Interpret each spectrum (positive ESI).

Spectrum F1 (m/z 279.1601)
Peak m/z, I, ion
117.8962, 146, 
128.9537, 296, 
138.0354, 161, 
149.0239, 1000, C8H5O3+
194.2074, 139, 
234.1997, 131, 
Annotation: Ion C16H23O4+, likely [M+H]+ of C16H22O4; structure open. Class: Benzene and substituted derivatives. Estimated probability 0.74. Elutes at 11.9 min.
Chance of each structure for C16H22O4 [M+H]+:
18% Diisobutyl phthalate, CC(C)COC(=O)c1ccccc1C(=O)OCC(C)C
4% Octyl hydrogen phthalate, CCCCCCCCOC(=O)c1ccccc1C(=O)O
4% Dibutyl phthalate, CCCCOC(=O)c1ccccc1C(=O)OCCCC
74% not listed

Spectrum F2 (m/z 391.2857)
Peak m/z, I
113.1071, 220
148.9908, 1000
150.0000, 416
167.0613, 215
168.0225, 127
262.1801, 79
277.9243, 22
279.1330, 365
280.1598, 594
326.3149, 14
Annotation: Ion formula C24H39O4+; adduct and structure open. A better scan would help confirm this. Some main peaks are unassigned, so the spectrum may be mixed. Elutes at 11.9 min.

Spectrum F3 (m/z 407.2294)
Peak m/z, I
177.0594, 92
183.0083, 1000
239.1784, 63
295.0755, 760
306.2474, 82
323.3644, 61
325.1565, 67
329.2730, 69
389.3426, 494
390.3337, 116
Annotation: Tentative composition C20H39O4S2+. A better scan would help confirm this. Some main peaks are unassigned, so the spectrum may be mixed. Elutes at 11.7 min.

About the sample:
Organism: Homo sapiens
Mass spectrometer: LTQ Orbitrap Velos
Strain: HEK293T
Time: 48 h
Material: cells
Treatment: GFP plasmid
Data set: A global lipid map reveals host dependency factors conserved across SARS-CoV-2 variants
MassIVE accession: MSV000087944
